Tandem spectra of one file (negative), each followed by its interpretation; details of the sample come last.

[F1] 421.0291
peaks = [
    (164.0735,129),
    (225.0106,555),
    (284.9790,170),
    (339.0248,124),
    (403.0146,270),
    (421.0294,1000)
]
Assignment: Formula candidates: C14H14ClN2O11- 0.11. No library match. Retention time: 5.8 min. Energy setting: 30.

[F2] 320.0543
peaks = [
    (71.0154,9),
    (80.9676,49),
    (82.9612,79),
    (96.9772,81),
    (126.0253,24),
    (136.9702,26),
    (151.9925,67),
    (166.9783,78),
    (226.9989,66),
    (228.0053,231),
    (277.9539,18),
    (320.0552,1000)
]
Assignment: Formula candidates: C16H12F2NO2S- 0.09. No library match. Retention time: 5.8 min. Energy setting: 30.

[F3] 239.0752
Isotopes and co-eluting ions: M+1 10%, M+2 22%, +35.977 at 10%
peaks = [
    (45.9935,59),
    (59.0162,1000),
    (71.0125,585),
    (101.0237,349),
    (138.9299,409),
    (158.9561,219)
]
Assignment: Best ion formula, uncertain: C8H15O8-. This ion alone may not settle the call. Much of the strong signal is not assigned to this ion. Retention time: 5.9 min. Energy setting: 30.

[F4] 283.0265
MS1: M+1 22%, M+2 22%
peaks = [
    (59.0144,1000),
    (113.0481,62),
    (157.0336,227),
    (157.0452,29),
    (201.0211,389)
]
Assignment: Small ions: 59.0144 C2H3O2-. Formula candidates: C12H9ClFN2O3- 0.35. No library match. Retention time: 5.9 min. Energy setting: 30.

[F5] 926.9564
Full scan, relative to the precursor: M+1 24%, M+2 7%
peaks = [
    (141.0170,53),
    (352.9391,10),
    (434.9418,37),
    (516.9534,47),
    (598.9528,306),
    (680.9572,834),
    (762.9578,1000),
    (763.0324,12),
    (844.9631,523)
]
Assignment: Reads as salt cluster ion (C20H33O24PNa7K2-). Retention time: 6.0 min. Energy setting: 30.

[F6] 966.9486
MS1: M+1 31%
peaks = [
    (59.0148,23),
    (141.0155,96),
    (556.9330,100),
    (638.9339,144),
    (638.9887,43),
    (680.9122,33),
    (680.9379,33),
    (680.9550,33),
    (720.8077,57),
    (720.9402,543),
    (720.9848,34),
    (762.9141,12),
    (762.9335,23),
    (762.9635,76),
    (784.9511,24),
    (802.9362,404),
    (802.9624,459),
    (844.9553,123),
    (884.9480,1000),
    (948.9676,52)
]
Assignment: Reads as salt cluster ion (C20H34O25PNa8K2-). Retention time: 6.0 min. Energy setting: 30.

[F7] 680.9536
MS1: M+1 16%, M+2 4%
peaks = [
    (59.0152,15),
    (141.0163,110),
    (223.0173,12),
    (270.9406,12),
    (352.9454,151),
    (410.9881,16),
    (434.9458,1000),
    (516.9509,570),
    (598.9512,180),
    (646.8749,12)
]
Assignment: Likely inorganic or metal-containing ion. Retention time: 6.0 min. Energy setting: 30.

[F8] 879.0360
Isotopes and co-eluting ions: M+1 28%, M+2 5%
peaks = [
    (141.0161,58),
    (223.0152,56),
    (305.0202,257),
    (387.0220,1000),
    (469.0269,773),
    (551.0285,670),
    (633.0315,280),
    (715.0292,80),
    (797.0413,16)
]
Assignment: Reads as salt cluster ion (C22H33O22Na10-). Retention time: 6.0 min. Energy setting: 30.

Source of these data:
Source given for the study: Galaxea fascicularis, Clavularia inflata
Instrument: ABI Sciex 6600 TripleTOF
Study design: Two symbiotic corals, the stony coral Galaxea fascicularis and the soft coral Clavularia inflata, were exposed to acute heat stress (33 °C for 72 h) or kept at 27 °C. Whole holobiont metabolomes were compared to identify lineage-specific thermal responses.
Sample: treatment: control (27 °C); time: 72 h; material: whole coral holobiont; method: HILIC, negative mode; chromatography: HILIC; ACQUITY UPLC BEH Amide (100 x 2.1mm,1.7um)
Title: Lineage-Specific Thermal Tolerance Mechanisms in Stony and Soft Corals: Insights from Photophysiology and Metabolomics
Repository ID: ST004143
